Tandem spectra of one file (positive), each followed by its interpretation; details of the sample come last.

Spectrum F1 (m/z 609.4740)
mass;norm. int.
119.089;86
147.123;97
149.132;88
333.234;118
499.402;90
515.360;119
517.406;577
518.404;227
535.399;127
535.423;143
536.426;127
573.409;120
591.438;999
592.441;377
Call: Likely siloxane background ion. This scan alone may not settle the call. Estimated probability 0.93. Retention time: 8.0 min.

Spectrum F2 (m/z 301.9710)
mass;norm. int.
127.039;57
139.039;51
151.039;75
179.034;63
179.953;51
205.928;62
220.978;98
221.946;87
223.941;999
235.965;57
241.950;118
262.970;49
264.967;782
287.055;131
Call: Likely inorganic or metal-containing ion. Estimated probability 0.80. Retention time: 1.1 min.

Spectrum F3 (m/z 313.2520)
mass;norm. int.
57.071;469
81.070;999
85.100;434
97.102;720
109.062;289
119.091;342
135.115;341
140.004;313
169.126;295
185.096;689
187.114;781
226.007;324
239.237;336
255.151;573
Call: Likely CCCC(C)(C)c1ccc2c(c1)OC(C)(C)C1CC=C(C)CC21 (C22H32O, [M+H]+). Retention time: 7.7 min.

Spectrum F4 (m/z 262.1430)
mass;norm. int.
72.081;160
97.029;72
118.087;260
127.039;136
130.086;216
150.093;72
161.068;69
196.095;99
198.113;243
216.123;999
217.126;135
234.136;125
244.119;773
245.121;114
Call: Ion C10H20N3O5+, likely [M+H]+ of C10H19N3O5; structure open. Retention time: 0.7 min.

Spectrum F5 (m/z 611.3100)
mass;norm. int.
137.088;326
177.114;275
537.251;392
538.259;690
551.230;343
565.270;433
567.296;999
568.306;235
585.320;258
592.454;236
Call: Likely siloxane background ion. This scan alone may not settle the call. Estimated probability 0.90. Retention time: 8.4 min.

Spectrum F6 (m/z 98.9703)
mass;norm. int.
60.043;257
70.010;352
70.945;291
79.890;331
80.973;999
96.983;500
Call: Likely inorganic or metal-containing ion. Estimated probability 0.65. Retention time: 11.6 min.

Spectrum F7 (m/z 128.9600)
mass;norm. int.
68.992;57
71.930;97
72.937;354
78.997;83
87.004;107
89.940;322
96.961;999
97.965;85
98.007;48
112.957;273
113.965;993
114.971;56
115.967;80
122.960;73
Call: Likely inorganic or metal-containing ion. Estimated probability 0.80. Retention time: 12.0 min.

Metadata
Sample origin: Camellia sinensis
Material: green tea
Project: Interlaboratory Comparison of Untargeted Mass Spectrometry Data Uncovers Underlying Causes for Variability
Tags: natural products, green tea, comparison
Accession: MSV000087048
